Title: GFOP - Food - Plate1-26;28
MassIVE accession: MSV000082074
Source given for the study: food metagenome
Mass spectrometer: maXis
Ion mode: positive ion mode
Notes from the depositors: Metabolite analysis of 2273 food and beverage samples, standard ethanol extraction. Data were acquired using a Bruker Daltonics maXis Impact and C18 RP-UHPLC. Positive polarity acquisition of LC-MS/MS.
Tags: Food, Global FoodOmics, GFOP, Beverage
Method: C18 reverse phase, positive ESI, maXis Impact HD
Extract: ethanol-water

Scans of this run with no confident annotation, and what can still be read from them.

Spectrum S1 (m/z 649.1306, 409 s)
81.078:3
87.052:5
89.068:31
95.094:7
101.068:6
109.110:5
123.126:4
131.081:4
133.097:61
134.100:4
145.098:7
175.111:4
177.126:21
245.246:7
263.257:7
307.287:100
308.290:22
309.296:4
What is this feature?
Small ions: 145.098 C6H13N2O2+. Formula: undetermined. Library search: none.

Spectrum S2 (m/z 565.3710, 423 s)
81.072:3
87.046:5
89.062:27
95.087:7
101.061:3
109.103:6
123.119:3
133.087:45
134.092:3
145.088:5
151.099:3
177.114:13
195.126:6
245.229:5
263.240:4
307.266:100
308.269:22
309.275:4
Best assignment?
Small ions: 109.103 C8H13+. Formula: undetermined. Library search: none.

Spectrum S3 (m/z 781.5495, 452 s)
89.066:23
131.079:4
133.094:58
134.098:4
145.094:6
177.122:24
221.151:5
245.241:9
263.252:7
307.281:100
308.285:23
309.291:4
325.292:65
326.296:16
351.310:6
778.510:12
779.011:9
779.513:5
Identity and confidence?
Tentative composition C43H78N2O8P+. Another ion of the same compound would help confirm this.

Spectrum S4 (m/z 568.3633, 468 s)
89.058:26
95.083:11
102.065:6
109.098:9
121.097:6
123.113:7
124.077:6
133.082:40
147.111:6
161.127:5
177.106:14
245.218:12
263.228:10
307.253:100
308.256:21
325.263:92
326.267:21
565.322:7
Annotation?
Small ions: 124.077 C7H10NO+, 121.097 C4H13N2O2+. Formula: undetermined. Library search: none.

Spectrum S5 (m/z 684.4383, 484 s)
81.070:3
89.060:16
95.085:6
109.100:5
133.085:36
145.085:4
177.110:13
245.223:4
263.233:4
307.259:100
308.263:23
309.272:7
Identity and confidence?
Small ions: 95.085 C7H11+, 89.060 C4H9O2+. Formula: undetermined. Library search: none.

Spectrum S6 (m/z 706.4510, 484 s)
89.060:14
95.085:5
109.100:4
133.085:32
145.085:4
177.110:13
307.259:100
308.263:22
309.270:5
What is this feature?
Small ions: 95.085 C7H11+, 89.060 C4H9O2+. Formula: undetermined. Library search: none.

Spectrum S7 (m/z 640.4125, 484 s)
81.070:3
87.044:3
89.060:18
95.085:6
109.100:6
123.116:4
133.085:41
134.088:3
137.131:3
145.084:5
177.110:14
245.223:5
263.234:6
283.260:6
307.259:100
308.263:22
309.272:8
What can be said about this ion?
Small ions: 95.085 C7H11+, 89.060 C4H9O2+. Formula: undetermined. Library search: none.

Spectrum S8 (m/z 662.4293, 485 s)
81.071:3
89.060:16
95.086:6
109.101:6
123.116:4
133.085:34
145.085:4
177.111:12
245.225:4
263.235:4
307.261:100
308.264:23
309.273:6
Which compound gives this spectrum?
Small ions: 109.101 C8H13+, 95.086 C7H11+, 89.060 C4H9O2+. Formula: undetermined. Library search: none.
